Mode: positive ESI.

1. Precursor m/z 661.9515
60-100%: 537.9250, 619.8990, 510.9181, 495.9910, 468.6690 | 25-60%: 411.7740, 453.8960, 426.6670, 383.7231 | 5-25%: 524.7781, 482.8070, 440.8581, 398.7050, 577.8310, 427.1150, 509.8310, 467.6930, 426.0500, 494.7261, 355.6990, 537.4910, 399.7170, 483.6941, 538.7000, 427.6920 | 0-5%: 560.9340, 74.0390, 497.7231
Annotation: Reads as inorganic or metal-containing ion. Estimated probability 0.65. RT = 1937 s

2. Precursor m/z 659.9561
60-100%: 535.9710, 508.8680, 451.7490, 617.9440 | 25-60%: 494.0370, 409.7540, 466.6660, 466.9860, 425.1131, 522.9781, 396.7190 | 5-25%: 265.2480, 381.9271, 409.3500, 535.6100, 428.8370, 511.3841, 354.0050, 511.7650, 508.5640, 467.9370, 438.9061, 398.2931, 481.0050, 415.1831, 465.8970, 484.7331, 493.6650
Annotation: Reads as inorganic or metal-containing ion. Estimated probability 0.65. RT = 1938 s

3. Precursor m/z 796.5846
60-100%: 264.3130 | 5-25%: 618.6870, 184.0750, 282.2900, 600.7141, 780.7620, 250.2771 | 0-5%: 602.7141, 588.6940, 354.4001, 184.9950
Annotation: Best ion formula, uncertain: C45H83NO8P+. Much of the strong signal is not assigned to this ion. RT = 1939 s

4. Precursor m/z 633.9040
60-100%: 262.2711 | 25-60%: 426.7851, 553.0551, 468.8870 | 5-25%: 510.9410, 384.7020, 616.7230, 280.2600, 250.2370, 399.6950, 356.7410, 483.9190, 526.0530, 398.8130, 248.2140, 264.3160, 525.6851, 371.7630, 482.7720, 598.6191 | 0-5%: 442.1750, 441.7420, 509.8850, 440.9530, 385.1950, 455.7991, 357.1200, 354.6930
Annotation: Reads as inorganic or metal-containing ion. Estimated probability 0.65. RT = 1938 s

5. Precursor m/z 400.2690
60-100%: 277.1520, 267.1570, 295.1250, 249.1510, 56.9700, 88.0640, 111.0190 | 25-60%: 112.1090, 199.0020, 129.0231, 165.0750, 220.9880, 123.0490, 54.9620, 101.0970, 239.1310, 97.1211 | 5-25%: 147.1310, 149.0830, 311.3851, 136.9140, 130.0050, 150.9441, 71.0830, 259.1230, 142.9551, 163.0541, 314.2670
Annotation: Best ion formula, uncertain: C21H38NO6+. Much of the strong signal is not assigned to this ion. RT = 1937 s

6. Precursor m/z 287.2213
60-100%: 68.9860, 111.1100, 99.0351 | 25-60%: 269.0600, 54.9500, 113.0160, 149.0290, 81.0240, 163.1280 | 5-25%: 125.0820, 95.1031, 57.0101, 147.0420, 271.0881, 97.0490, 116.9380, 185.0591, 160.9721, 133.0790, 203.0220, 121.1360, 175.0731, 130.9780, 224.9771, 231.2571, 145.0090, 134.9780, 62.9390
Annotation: Unknown. RT = 1939 s

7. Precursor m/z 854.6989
60-100%: 184.0641 | 25-60%: 673.5970 | 5-25%: 185.0080, 86.0960 [C5H12N+], 797.5350, 186.0210 | 0-5%: 146.9210, 651.5780, 797.9861, 86.9910, 124.9750, 104.0180, 469.5340, 676.6531, 586.8410, 656.5930, 732.5530, 263.0800, 228.1581
Annotation: A weak lead: PC O-42:3, C50H96NO7P, [M+H]+. A better scan would help confirm this. Estimated probability 0.69. RT = 1937 s

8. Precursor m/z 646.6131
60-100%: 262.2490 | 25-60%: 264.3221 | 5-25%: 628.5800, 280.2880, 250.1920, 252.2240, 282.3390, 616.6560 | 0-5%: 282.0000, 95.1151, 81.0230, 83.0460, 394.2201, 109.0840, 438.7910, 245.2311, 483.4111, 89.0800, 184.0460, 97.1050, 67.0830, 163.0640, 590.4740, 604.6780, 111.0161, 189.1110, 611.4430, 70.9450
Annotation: Best ion formula, uncertain: C42H80NO3+. Much of the strong signal is not assigned to this ion. RT = 1938 s

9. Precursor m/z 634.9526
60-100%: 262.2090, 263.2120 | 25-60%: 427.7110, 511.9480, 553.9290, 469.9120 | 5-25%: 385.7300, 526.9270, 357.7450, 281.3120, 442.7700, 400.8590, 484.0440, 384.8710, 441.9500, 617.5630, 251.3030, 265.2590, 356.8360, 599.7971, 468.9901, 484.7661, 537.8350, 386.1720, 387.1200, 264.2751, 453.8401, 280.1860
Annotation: Reads as inorganic or metal-containing ion. Estimated probability 0.65. RT = 1937 s

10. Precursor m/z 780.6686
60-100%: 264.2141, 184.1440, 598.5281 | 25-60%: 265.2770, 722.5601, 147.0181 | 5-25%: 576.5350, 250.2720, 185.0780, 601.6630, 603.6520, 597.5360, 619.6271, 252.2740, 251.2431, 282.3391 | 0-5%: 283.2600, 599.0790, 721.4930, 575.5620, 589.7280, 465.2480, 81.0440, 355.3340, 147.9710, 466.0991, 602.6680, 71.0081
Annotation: Best ion formula, uncertain: C47H90NO7+. A better scan would help confirm this. Much of the strong signal is not assigned to this ion. RT = 1936 s

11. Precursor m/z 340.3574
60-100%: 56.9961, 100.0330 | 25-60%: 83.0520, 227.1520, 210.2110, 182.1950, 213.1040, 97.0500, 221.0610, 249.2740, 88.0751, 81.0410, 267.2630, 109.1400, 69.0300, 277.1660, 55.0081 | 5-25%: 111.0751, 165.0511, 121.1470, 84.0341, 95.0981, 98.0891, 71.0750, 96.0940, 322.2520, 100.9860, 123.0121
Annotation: Unknown. RT = 1937 s

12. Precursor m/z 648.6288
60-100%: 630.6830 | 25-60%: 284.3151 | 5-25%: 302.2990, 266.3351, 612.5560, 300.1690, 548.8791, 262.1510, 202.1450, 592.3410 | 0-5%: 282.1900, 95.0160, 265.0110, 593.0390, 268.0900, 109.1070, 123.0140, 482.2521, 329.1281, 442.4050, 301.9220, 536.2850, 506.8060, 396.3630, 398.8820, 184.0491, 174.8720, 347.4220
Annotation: Best ion formula, uncertain: C42H82NO3+. A better scan would help confirm this. Much of the strong signal is not assigned to this ion. RT = 1937 s

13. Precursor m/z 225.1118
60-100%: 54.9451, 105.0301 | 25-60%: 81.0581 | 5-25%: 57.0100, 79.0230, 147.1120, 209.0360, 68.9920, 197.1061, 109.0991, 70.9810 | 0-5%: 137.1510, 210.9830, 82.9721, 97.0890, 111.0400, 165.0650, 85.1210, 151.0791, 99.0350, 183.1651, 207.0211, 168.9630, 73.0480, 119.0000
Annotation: Ion formula C12H17O4+; adduct and structure open. A better scan would help confirm this. RT = 1938 s

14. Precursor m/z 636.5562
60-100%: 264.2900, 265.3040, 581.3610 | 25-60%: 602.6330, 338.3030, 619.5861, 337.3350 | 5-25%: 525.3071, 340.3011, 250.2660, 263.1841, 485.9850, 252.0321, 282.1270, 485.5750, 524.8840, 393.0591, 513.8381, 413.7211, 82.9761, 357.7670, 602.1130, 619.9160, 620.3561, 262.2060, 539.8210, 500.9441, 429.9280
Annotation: Best ion formula, uncertain: C39H74NO5+. Much of the strong signal is not assigned to this ion. RT = 1938 s

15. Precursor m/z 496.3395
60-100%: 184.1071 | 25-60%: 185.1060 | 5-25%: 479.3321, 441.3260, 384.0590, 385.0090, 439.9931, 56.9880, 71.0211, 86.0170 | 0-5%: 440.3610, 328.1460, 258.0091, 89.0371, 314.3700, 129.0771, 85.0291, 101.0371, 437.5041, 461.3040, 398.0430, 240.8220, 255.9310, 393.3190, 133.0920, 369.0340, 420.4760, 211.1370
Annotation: Ion formula C24H51NO7P+; adduct and structure open. A better scan would help confirm this. Much of the strong signal is not assigned to this ion. RT = 1937 s

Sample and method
Organism: Homo sapiens
Mass spectrometer: Orbitrap Eclipse
Study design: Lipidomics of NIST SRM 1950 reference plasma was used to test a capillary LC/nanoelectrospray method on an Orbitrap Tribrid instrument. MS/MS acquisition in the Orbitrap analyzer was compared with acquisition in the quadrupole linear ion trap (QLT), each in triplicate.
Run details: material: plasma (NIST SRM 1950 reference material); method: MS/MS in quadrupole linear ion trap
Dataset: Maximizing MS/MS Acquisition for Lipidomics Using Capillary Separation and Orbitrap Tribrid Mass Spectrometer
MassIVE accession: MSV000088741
